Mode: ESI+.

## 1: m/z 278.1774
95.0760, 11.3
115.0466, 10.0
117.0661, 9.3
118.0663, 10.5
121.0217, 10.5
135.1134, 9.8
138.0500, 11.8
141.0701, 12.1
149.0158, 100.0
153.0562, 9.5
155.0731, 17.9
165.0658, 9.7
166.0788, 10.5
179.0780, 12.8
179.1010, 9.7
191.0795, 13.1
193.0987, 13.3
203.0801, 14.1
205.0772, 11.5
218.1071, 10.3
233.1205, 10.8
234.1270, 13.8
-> Losses from the precursor: C2H7N to 233.1205. Formula: undetermined. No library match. RT 582 s.

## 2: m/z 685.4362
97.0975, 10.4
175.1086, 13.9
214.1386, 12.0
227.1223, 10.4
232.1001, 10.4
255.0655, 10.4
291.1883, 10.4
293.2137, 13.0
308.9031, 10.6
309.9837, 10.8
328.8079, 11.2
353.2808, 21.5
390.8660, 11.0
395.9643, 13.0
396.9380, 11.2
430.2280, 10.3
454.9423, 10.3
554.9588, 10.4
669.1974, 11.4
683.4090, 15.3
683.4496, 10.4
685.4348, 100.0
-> Ion formula probably C42H63NaO4P+. Another ion of the same compound would help confirm this. RT 520 s.

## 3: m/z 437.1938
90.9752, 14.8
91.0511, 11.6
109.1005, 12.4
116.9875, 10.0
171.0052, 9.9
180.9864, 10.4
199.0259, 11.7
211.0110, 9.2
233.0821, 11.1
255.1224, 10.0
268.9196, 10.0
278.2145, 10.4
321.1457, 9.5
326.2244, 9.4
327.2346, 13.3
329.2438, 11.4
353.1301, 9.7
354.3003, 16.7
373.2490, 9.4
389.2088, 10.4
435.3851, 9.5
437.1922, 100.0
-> Assigned ions: 321.1457 C19H22NaO3+, 255.1224 C13H19O5+, 109.1005 C8H13+. Ion formula probably C24H30NaO6+. RT 830 s.

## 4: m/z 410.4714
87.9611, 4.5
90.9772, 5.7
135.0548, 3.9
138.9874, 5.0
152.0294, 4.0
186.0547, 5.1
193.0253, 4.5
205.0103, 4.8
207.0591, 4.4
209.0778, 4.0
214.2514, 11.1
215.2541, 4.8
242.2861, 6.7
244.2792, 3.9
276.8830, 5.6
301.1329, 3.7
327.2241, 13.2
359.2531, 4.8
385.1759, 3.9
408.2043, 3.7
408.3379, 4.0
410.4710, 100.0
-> Ion formula probably C28H60N+. A better scan would help confirm this. RT 524 s.

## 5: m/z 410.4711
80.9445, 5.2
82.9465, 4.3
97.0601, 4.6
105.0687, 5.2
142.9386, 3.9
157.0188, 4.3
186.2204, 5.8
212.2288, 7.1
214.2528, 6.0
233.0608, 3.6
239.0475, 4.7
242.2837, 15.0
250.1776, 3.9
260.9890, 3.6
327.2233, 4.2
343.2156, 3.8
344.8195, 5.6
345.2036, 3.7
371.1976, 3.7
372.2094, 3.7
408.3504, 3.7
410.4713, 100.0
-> Fragment formulas: 242.2837 C16H36N+, 214.2528 C14H32N+, 186.2204 C12H28N+. Ion formula probably C28H60N+. RT 525 s.

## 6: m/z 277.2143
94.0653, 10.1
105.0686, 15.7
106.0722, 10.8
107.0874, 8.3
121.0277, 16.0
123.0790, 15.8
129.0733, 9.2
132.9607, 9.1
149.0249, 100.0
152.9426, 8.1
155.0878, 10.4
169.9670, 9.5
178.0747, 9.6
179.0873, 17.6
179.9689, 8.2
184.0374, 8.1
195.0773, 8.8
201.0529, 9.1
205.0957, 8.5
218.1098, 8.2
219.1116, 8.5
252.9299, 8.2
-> Formula: undetermined. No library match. RT 460 s.

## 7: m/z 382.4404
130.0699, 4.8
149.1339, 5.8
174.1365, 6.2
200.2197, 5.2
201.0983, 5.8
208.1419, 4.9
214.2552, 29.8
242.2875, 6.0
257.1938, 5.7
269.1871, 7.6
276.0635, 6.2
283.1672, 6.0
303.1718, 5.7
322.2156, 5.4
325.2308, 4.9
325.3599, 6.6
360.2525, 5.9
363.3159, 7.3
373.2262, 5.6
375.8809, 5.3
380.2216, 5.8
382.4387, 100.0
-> Ion formula probably C26H56N+. A better scan would help confirm this. RT 494 s.

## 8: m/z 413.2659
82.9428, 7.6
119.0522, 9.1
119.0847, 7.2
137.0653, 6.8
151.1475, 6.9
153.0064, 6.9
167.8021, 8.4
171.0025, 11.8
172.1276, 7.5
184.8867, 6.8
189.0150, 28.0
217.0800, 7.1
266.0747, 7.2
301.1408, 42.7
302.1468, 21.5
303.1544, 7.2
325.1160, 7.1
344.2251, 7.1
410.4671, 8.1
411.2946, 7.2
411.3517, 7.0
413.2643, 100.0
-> [M+Na]+ of C24H38O4; a weak lead is Diisooctyl phthalate, CC(C)CCCCCOC(=O)c1ccccc1C(=O)OCCCCCC(C)C or something close to it. RT 552 s.

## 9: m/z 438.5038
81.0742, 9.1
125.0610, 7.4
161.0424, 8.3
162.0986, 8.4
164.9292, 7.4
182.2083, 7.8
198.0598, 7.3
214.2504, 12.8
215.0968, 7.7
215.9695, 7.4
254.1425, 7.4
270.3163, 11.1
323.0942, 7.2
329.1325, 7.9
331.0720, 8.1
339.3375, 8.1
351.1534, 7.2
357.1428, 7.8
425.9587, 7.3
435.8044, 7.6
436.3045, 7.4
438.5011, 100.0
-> Ion formula probably C30H64N+. RT 562 s.

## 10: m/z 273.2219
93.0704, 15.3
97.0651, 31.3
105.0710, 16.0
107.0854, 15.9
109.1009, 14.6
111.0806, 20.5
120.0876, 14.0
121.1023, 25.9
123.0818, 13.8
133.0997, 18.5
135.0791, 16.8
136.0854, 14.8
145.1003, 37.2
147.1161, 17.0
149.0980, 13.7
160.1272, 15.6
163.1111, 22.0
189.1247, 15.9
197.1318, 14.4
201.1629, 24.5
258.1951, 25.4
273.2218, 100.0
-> Assigned ions: 145.1003 C11H13+, 97.0651 C6H9O+. Composition C19H29O+; not identified further. RT 483 s.

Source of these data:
MS platform: maXis
Study design: Bacterial isolates from the International Space Station were extracted with 50% methanol and profiled by C18 LC-MS/MS in positive mode. The study pairs metabolomic data with metagenomes of each isolate. Runs include isolate samples, solvent and resuspension buffer blanks.
Method: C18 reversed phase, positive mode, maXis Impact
Run type: blank
Data set: Metabolome vs Metagenome Project
Tags: Bacteria, ISS
